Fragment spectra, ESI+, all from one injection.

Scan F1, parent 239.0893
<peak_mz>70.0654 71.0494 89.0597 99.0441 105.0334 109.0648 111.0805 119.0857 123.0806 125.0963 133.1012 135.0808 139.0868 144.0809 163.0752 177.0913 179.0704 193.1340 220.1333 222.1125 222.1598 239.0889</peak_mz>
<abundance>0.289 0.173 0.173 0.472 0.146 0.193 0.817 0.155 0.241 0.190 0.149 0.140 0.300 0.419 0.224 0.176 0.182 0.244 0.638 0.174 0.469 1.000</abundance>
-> Small ions: 144.0809 C10H10N+, 125.0963 C8H13O+, 123.0806 C8H11O+, 111.0805 C7H11O+, 109.0648 C7H9O+, 99.0441 C5H7O2+, 89.0597 C4H9O2+, 71.0494 C4H7O+, 70.0654 C4H8N+. RT = 2.6 min

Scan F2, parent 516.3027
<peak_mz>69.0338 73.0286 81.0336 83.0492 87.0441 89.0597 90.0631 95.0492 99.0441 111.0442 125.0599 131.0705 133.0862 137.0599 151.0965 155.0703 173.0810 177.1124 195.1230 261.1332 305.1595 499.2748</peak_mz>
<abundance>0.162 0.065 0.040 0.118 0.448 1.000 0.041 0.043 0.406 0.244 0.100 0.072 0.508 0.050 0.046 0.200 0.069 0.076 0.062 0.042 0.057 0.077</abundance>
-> Best ion formula, uncertain: C22H46NO12+. (p = 0.69). RT = 2.6 min.
Peak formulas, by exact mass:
499.2748 C22H43O12+ loss of NH3
261.1332 C12H21O6+
195.1230 C8H19O5+
177.1124 C8H17O4+
173.0810 C8H13O4+
155.0703 C8H11O3+
151.0965 C6H15O4+
137.0599 C8H9O2+
133.0862 C6H13O3+
131.0705 C6H11O3+
125.0599 C7H9O2+
111.0442 C6H7O2+
99.0441 C5H7O2+
95.0492 C6H7O+
89.0597 C4H9O2+
87.0441 C4H7O2+
83.0492 C5H7O+
73.0286 C3H5O2+
69.0338 C4H5O+
Ranked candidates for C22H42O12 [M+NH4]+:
OCCOCCOCCOCCOC1COC2C(OCCOCCOCCOCCO)COC12: 28%
O=C(CCCCC(=O)OCCOCCOCCOCCO)OCCOCCOCCOCCO: 6%
OCCOCCOCCOCCOCCOC1COC2C(OCCOCCOCCO)COC12 (in silico): 3%
not listed: 63%

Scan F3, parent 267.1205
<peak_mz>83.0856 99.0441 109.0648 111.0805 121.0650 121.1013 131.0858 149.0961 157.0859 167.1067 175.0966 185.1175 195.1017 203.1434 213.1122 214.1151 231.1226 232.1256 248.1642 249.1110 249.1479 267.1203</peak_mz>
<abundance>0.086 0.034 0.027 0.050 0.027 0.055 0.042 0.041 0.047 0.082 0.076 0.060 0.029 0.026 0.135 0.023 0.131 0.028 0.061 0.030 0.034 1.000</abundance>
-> C12H20NaO5+; most likely C12H20O5 as [M+Na]+. No structure assigned. (p = 0.79). RT = 2.6 min.
Peak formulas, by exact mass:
267.1203 precursor
231.1226 C11H19O5+ loss of CHNa
213.1122 C11H17O4+ loss of CH3NaO
195.1017 C11H15O3+ loss of CH5NaO2
185.1175 C10H17O3+ loss of C2H3NaO2
175.0966 C8H15O4+ loss of C4H5NaO
167.1067 C10H15O2+ loss of C2H5NaO3
157.0859 C8H13O3+ loss of C4H7NaO2
149.0961 C10H13O+ loss of C2H7NaO4
131.0858 C10H11+ loss of C2H9NaO5
121.1013 C9H13+ loss of C3H7NaO5
121.0650 C8H9O+ loss of C4H11NaO4
111.0805 C7H11O+ loss of C5H9NaO4
109.0648 C7H9O+ loss of C5H11NaO4
99.0441 C5H7O2+ loss of C7H13NaO3
83.0856 C6H11+ loss of C6H9NaO5

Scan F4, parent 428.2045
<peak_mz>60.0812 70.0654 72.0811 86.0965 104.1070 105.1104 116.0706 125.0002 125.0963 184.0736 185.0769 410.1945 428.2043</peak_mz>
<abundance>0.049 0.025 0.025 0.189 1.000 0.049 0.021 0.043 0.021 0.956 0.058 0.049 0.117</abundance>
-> Likely the lipid LPC 9:1;O2 (C17H34NO9P, [M+H]+). (p = 0.78). RT = 2.6 min.
Peak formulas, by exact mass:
428.2043 precursor
410.1945 C17H33NO8P+ loss of H2O
184.0736 C5H15NO4P+
125.0002 C2H6O4P+
104.1070 C5H14NO+
86.0965 C5H12N+
60.0812 C3H10N+

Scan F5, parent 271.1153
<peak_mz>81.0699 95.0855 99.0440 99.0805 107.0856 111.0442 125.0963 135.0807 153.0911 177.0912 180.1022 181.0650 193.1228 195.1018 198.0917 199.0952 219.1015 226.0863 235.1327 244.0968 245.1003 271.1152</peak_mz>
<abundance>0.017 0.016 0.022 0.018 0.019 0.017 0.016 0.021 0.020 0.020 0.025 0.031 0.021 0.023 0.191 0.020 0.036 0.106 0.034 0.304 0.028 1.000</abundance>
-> The ion is C11H20NaO6+. This ion alone may not settle the call. RT = 2.6 min

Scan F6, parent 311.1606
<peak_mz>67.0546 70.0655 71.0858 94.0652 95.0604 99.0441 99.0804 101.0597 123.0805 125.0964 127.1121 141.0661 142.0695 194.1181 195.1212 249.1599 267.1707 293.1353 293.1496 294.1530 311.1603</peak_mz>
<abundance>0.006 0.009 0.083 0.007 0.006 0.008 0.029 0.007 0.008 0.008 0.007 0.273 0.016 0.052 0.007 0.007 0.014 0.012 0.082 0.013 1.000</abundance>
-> Best ion formula, uncertain: C15H23N2O5+. A better scan would help confirm this. (p = 0.66). RT = 2.6 min.
Peak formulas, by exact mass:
311.1603 precursor
293.1496 C15H21N2O4+ loss of H2O
267.1707 C14H23N2O3+ loss of CO2
194.1181 C11H16NO2+ loss of C4H7NO3
141.0661 C6H9N2O2+ loss of C9H14O3
99.0804 C6H11O+
71.0858 C5H11+
Ranked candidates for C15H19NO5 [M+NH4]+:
2-(2-phenylbutanoylamino)pentanedioic acid, CCC(C(=O)NC(CCC(=O)O)C(=O)O)c1ccccc1: 12%
2-(4-phenylbutanoylamino)pentanedioic acid, O=C(O)CCC(NC(=O)CCCc1ccccc1)C(=O)O: 9%
not listed: 79%

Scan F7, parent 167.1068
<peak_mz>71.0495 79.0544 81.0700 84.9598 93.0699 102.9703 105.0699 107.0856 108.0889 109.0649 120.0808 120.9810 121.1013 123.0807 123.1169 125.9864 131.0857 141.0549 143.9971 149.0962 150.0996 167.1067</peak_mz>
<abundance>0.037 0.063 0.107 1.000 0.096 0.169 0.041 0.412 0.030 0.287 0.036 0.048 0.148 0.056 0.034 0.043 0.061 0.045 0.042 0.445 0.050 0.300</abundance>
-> The ion is C10H15O2+. (p = 1.00). RT = 2.6 min.
Peak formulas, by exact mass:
167.1067 precursor
149.0962 C10H13O+ loss of H2O
131.0857 C10H11+ loss of 2 H2O
123.0807 C8H11O+ loss of C2H4O
121.1013 C9H13+ loss of CH2O2
109.0649 C7H9O+ loss of C3H6O
107.0856 C8H11+ loss of C2H4O2
105.0699 C8H9+ loss of C2H6O2
93.0699 C7H9+ loss of C3H6O2
81.0700 C6H9+ loss of C4H6O2
79.0544 C6H7+ loss of C4H8O2

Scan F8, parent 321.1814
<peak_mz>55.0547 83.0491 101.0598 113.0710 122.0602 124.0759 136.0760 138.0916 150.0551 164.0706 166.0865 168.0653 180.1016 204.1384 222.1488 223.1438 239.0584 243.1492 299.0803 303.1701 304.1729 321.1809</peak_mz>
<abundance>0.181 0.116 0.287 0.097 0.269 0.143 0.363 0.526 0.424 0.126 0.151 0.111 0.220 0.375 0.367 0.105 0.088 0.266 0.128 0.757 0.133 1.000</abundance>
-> Best ion formula, uncertain: C17H25N2O4+. A better scan would help confirm this. (p = 0.75). RT = 2.6 min.
Peak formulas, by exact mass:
321.1809 precursor
303.1701 C17H23N2O3+ loss of H2O
243.1492 C15H19N2O+ loss of C2H6O3
223.1438 C12H19N2O2+ loss of C5H6O2
222.1488 C13H20NO2+ loss of C4H5NO2
204.1384 C13H18NO+ loss of C4H7NO3
180.1016 C10H14NO2+ loss of C7H11NO2
168.0653 C8H10NO3+ loss of C9H15NO
166.0865 C9H12NO2+ loss of C8H13NO2
164.0706 C9H10NO2+ loss of C8H15NO2
150.0551 C8H8NO2+ loss of C9H17NO2
138.0916 C8H12NO+ loss of C9H13NO3
136.0760 C8H10NO+ loss of C9H15NO3
124.0759 C7H10NO+ loss of C10H15NO3
122.0602 C7H8NO+ loss of C10H17NO3
113.0710 C5H9N2O+
101.0598 C5H9O2+
83.0491 C5H7O+
55.0547 C4H7+

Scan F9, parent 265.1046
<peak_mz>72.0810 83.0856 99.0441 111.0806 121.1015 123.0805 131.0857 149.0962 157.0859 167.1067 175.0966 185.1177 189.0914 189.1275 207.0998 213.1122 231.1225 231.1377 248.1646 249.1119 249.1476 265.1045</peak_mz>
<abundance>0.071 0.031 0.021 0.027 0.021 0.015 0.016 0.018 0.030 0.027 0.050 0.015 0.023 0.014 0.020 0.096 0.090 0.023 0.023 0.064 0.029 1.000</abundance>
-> C12H18NaO5+; most likely C12H18O5 as [M+Na]+. No structure assigned. (p = 0.76). RT = 2.6 min.
Peak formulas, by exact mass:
265.1045 precursor
213.1122 C11H17O4+ loss of CHNaO
207.0998 C10H16NaO3+ loss of C2H2O2
189.0914 C12H13O2+ loss of H5NaO3
185.1177 C10H17O3+ loss of C2HNaO2
175.0966 C8H15O4+ loss of C4H3NaO
167.1067 C10H15O2+ loss of C2H3NaO3
157.0859 C8H13O3+ loss of C4H5NaO2
149.0962 C10H13O+ loss of C2H5NaO4
131.0857 C10H11+ loss of C2H7NaO5
123.0805 C8H11O+ loss of C4H7NaO4
121.1015 C9H13+ loss of C3H5NaO5
111.0806 C7H11O+ loss of C5H7NaO4
99.0441 C5H7O2+ loss of C7H11NaO3
83.0856 C6H11+ loss of C6H7NaO5

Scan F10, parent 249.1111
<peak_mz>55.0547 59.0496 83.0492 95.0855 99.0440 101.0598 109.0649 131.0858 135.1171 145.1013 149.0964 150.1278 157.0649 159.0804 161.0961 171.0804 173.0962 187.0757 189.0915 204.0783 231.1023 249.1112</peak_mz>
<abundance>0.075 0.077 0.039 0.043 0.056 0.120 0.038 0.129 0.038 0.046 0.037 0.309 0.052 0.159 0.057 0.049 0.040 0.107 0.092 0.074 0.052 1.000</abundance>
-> Best ion formula, uncertain: C14H17O4+. A better scan would help confirm this. (p = 0.70). RT = 2.7 min.
Peak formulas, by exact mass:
249.1112 precursor
231.1023 C14H15O3+ loss of H2O
204.0783 C12H12O3+•
189.0915 C12H13O2+ loss of C2H4O2
187.0757 C12H11O2+ loss of C2H6O2
173.0962 C12H13O+ loss of C2H4O3
171.0804 C12H11O+ loss of C2H6O3
161.0961 C11H13O+ loss of C3H4O3
159.0804 C11H11O+ loss of C3H6O3
157.0649 C11H9O+ loss of C3H8O3
149.0964 C10H13O+ loss of C4H4O3
145.1013 C11H13+ loss of C3H4O4
135.1171 C10H15+ loss of C4H2O4
131.0858 C10H11+ loss of C4H6O4
109.0649 C7H9O+ loss of C7H8O3
101.0598 C5H9O2+ loss of C9H8O2
99.0440 C5H7O2+ loss of C9H10O2
95.0855 C7H11+ loss of C7H6O4
83.0492 C5H7O+ loss of C9H10O3
59.0496 C3H7O+ loss of C11H10O3
55.0547 C4H7+ loss of C10H10O4

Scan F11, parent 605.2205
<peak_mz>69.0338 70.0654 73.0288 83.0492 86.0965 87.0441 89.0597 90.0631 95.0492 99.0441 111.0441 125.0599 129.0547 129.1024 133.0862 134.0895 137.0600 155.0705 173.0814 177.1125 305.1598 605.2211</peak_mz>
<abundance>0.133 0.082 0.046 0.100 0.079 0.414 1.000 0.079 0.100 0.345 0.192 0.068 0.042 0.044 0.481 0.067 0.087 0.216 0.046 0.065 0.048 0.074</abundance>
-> [M+Na]+ of C28H38O13; a weak lead is Lyoniresinol 9'-glucoside, COc1cc(C2c3c(cc(OC)c(O)c3OC)CC(CO)C2COC2OC(CO)C(O)C(O)C2O)cc(OC)c1O or something close to it. This ion alone may not settle the call. (p = 0.60). RT = 2.7 min.
Peak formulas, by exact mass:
605.2211 precursor
305.1598 C14H25O7+
177.1125 C8H17O4+
173.0814 C8H13O4+
155.0705 C8H11O3+
137.0600 C8H9O2+
133.0862 C6H13O3+
129.0547 C6H9O3+
125.0599 C7H9O2+
111.0441 C6H7O2+
99.0441 C5H7O2+
95.0492 C6H7O+
89.0597 C4H9O2+
87.0441 C4H7O2+
83.0492 C5H7O+
73.0288 C3H5O2+
69.0338 C4H5O+

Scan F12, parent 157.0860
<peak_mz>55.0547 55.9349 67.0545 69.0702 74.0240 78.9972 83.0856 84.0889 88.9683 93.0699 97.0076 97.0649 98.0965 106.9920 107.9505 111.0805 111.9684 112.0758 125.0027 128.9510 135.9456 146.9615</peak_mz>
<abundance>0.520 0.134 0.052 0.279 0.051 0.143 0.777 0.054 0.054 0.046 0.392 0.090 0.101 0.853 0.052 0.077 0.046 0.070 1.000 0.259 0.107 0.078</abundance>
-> C8H13O3+; most likely C8H12O3 as [M+H]+. No structure assigned. Much of the strong signal is not assigned to this ion. RT = 2.7 min

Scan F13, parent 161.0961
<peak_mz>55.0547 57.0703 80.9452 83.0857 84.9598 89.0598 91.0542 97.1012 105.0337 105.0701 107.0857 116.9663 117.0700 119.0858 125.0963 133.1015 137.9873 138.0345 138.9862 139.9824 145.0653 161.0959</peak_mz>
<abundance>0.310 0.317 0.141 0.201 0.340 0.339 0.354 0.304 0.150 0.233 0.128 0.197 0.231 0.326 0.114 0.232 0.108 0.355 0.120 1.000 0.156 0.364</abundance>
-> Best ion formula, uncertain: C11H13O+. RT = 2.7 min

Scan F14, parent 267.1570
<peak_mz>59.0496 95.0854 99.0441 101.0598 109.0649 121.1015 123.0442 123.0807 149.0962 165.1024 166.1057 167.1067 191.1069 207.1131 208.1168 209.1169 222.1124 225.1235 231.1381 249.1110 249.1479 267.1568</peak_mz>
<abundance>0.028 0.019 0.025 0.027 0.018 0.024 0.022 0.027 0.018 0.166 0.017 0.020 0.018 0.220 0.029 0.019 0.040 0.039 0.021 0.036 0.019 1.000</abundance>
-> Best ion formula, uncertain: C13H24NaO4+. A better scan would help confirm this. RT = 2.7 min

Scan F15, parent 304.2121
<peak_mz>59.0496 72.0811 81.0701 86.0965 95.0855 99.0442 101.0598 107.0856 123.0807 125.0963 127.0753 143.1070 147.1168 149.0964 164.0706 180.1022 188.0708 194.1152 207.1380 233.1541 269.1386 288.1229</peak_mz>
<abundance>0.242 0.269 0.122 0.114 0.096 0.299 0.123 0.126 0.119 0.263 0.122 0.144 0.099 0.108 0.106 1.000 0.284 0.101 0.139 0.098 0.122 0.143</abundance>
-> Best ion formula, uncertain: C15H30NO5+. A better scan would help confirm this. (p = 0.76). RT = 2.7 min.
Peak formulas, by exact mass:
233.1541 C15H21O2+ loss of H9NO3
207.1380 C13H19O2+ loss of C2H11NO3
164.0706 C9H10NO2+ loss of C6H20O3
149.0964 C10H13O+ loss of C5H17NO4
147.1168 C11H15+ loss of C4H15NO5
143.1070 C8H15O2+ loss of C7H15NO3
127.0753 C7H11O2+ loss of C8H19NO3
125.0963 C8H13O+ loss of C7H17NO4
123.0807 C8H11O+ loss of C7H19NO4
107.0856 C8H11+ loss of C7H19NO5
101.0598 C5H9O2+
99.0442 C5H7O2+
95.0855 C7H11+
81.0701 C6H9+
59.0496 C3H7O+

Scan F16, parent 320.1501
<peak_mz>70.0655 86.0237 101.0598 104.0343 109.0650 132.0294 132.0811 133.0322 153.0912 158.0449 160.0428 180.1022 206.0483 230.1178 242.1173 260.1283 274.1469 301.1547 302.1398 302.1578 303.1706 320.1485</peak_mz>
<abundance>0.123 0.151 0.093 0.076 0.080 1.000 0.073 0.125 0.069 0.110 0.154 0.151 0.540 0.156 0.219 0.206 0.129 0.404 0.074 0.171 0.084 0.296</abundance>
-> Best ion formula, uncertain: C17H22NO5+. A better scan would help confirm this. (p = 0.67). RT = 2.7 min.
Peak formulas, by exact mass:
320.1485 precursor
302.1398 C17H20NO4+ loss of H2O
260.1283 C15H18NO3+ loss of C2H4O2
242.1173 C15H16NO2+ loss of C2H6O3
230.1178 C14H16NO2+ loss of C3H6O3
180.1022 C10H14NO2+ loss of C7H8O3
158.0449 C6H8NO4+ loss of C11H14O
153.0912 C9H13O2+ loss of C8H9NO3
132.0811 C9H10N+ loss of C8H12O5
132.0294 C4H6NO4+ loss of C13H16O
109.0650 C7H9O+
104.0343 C3H6NO3+
101.0598 C5H9O2+
86.0237 C3H4NO2+
70.0655 C4H8N+

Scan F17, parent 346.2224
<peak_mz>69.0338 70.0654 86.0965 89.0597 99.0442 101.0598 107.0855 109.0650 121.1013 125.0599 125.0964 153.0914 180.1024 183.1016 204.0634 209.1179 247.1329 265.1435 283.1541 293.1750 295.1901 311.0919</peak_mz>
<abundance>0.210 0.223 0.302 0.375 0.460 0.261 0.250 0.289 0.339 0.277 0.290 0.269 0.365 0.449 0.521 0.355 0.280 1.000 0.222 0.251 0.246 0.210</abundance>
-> Best ion formula, uncertain: C17H32NO6+. (p = 0.81). RT = 2.7 min.
Peak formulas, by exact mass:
293.1750 C17H25O4+ loss of 2 H2O + NH3
283.1541 C15H23O5+ loss of C2H9NO
265.1435 C15H21O4+ loss of C2H11NO2
247.1329 C15H19O3+ loss of C2H13NO3
183.1016 C10H15O3+ loss of C7H17NO3
180.1024 C10H14NO2+ loss of C7H18O4
153.0914 C9H13O2+ loss of C8H19NO4
125.0964 C8H13O+
125.0599 C7H9O2+
121.1013 C9H13+
109.0650 C7H9O+
107.0855 C8H11+
101.0598 C5H9O2+
99.0442 C5H7O2+
89.0597 C4H9O2+
86.0965 C5H12N+
70.0654 C4H8N+
69.0338 C4H5O+

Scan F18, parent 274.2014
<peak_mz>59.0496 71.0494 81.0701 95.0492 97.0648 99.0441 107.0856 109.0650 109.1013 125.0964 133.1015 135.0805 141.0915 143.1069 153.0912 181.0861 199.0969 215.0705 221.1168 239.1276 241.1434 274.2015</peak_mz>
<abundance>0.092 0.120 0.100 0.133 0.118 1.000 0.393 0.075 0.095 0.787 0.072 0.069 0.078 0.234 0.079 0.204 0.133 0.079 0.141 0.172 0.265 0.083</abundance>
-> C14H28NO4+; most likely C14H24O4 as [M+NH4]+. No structure assigned. (p = 0.80). RT = 2.7 min.
Peak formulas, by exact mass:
274.2015 precursor
143.1069 C8H15O2+ loss of C6H13NO2
141.0915 C8H13O2+ loss of C6H15NO2
135.0805 C9H11O+ loss of C5H17NO3
133.1015 C10H13+ loss of C4H15NO4
125.0964 C8H13O+ loss of C6H15NO3
109.1013 C8H13+ loss of C6H15NO4
109.0650 C7H9O+ loss of C7H19NO3
107.0856 C8H11+ loss of C6H17NO4
99.0441 C5H7O2+ loss of C9H21NO2
97.0648 C6H9O+ loss of C8H19NO3
95.0492 C6H7O+ loss of C8H21NO3
81.0701 C6H9+ loss of C8H19NO4
71.0494 C4H7O+
59.0496 C3H7O+

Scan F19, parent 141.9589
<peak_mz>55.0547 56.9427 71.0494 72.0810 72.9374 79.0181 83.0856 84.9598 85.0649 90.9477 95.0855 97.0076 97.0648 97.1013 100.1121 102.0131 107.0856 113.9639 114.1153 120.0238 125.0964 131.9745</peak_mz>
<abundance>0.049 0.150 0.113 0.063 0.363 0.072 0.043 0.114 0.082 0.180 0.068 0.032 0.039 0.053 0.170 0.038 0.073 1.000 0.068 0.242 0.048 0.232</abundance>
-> Likely inorganic or metal-containing ion. (p = 0.80). RT = 2.8 min

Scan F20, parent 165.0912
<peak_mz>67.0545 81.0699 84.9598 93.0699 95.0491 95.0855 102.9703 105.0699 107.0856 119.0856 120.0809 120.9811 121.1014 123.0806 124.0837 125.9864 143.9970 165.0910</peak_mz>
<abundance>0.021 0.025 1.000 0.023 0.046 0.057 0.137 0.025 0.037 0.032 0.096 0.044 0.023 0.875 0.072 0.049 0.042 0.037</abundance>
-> The ion is C10H13O2+. Much of the strong signal is not assigned to this ion. RT = 2.8 min

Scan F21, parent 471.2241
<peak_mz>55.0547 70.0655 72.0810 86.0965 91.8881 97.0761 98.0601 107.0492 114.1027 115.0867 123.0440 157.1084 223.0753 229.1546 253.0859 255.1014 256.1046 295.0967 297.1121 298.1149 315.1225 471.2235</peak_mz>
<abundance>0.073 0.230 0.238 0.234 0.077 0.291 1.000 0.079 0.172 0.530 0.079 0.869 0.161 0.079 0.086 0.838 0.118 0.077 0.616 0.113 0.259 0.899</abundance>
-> C24H31N4O6+; most likely C24H30N4O6 as [M+H]+. No structure assigned. A better scan would help confirm this. (p = 0.70). RT = 2.8 min.
Peak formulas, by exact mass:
471.2235 precursor
315.1225 C18H19O5+ loss of C6H12N4O
297.1121 C18H17O4+ loss of C6H14N4O2
295.0967 C18H15O4+ loss of C6H16N4O2
255.1014 C16H15O3+
253.0859 C16H13O3+
229.1546 C11H21N2O3+
223.0753 C15H11O2+
157.1084 C6H13N4O+
123.0440 C7H7O2+
115.0867 C5H11N2O+
114.1027 C5H12N3+
107.0492 C7H7O+
98.0601 C5H8NO+
97.0761 C5H9N2+
86.0965 C5H12N+
72.0810 C4H10N+
70.0655 C4H8N+
55.0547 C4H7+

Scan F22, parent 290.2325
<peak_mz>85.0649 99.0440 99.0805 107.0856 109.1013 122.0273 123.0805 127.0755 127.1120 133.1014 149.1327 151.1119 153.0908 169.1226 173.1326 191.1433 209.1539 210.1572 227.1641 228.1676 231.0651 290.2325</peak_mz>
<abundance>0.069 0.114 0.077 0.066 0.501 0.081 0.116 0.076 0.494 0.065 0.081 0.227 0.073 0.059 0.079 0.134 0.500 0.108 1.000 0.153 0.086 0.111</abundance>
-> C15H32NO4+; most likely C15H28O4 as [M+NH4]+. No structure assigned. (p = 0.84). RT = 2.8 min.
Peak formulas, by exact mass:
290.2325 precursor
227.1641 C13H23O3+ loss of C2H9NO
209.1539 C13H21O2+ loss of C2H11NO2
191.1433 C13H19O+ loss of C2H13NO3
173.1326 C13H17+ loss of C2H15NO4
153.0908 C9H13O2+ loss of C6H19NO2
151.1119 C10H15O+ loss of C5H17NO3
149.1327 C11H17+ loss of C4H15NO4
133.1014 C10H13+ loss of C5H19NO4
127.1120 C8H15O+ loss of C7H17NO3
127.0755 C7H11O2+ loss of C8H21NO2
123.0805 C8H11O+ loss of C7H21NO3
109.1013 C8H13+ loss of C7H19NO4
107.0856 C8H11+ loss of C7H21NO4
99.0805 C6H11O+ loss of C9H21NO3
99.0440 C5H7O2+ loss of C10H25NO2
85.0649 C5H9O+
